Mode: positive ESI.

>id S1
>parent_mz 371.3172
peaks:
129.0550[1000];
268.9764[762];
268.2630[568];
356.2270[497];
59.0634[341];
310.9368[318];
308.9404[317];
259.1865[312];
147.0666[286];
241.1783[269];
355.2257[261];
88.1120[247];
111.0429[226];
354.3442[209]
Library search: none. No confident formula. Fragments with one fitting formula: 147.0666 C7H7N4+, 129.0550 C6H9O3+, 88.1120 C5H14N+. tR 712 s.

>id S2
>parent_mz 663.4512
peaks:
663.4561[1000] (C42H64O4P+ precursor);
607.3931[326] (C38H56O4P+ (loss of C4H8));
551.3280[259] (C34H48O4P+);
495.2646[222] (C30H40O4P+);
439.2087[82];
369.3557[21];
327.0792[10];
661.3459[9];
603.5434[7]
[M+H]+ of C42H63O4P; probably Tris(2,4-di-tert-butylphenyl)phosphate, CC(C)(C)c1ccc(OP(=O)(Oc2ccc(C(C)(C)C)cc2C(C)(C)C)Oc2ccc(C(C)(C)C)cc2C(C)(C)C)c(C(C)(C)C)c1 or a near isomer. Class: Organic phosphoric acids and derivatives. (p = 0.74). tR 690 s.
Possible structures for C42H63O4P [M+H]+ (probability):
- Tris(2,4-di-tert-butylphenyl)phosphate, CC(C)(C)c1ccc(OP(=O)(Oc2ccc(C(C)(C)C)cc2C(C)(C)C)Oc2ccc(C(C)(C)C)cc2C(C)(C)C)c(C(C)(C)C)c1 (0.39)
- tris(3,5-ditert-butylphenyl) phosphate, CC(C)(C)c1cc(OP(=O)(Oc2cc(C(C)(C)C)cc(C(C)(C)C)c2)Oc2cc(C(C)(C)C)cc(C(C)(C)C)c2)cc(C(C)(C)C)c1 (0.04)
- none of these (0.57)

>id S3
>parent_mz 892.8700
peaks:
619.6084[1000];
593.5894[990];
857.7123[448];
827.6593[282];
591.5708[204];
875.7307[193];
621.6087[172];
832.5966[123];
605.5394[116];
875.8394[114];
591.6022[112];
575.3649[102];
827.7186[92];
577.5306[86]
Ion formula C57H114NO5+; adduct and structure open. A better scan would help confirm this. tR 687 s.

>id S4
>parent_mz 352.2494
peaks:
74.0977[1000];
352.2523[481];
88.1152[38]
Ion formula C20H34NO4+; adduct and structure open. A better scan would help confirm this. tR 684 s.

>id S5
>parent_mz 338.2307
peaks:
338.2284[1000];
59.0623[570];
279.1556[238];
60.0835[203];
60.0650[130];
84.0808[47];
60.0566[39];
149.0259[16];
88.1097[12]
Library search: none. No confident formula. Mass differences fit C3H9N to 279.1556. Fragments with one fitting formula: 84.0808 C5H10N+. tR 709 s.

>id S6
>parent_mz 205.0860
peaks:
149.0229[1000] (C8H5O3+ (loss of C4H8));
169.9668[124];
205.0838[118] (C12H13O3+ precursor);
121.0287[81] (C7H5O2+ (loss of C5H8O));
163.9720[62];
170.9675[47];
127.9529[32];
186.9901[31];
93.0341[31];
188.0671[21]
[M+H-H2O]+ of C12H14O4; probably Monobutyl phthalate, CCCCOC(=O)c1ccccc1C(=O)O or a near isomer. (p = 0.83). tR 675 s.
Possible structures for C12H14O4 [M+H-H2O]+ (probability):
- Monobutyl phthalate, CCCCOC(=O)c1ccccc1C(=O)O (0.39)
- none of these (0.61)

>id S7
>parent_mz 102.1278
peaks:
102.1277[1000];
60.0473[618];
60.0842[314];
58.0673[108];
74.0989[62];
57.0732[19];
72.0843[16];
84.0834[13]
Best ion formula, uncertain: C6H16N+. tR 698 s.

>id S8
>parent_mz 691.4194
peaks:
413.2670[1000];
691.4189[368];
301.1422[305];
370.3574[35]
Best ion formula, uncertain: C40H60NaO8+. (p = 0.68). tR 702 s.

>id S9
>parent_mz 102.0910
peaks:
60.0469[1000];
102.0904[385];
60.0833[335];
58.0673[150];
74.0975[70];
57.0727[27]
Best ion formula, uncertain: C5H12NO+. tR 728 s.

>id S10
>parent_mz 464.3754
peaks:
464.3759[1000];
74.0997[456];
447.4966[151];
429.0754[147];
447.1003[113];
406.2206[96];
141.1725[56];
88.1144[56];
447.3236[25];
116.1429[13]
Best ion formula, uncertain: C28H50NO4+. A better scan would help confirm this. tR 681 s.

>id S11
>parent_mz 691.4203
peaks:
413.2658[1000] (C24H38NaO4+);
691.4163[337] (C40H60NaO8+ precursor);
301.1403[314] (C16H22NaO4+);
370.3568[58];
369.3528[35]
Best ion formula, uncertain: C40H60NaO8+. (p = 0.68). tR 681 s.

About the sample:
Run type: pooled QC
Title: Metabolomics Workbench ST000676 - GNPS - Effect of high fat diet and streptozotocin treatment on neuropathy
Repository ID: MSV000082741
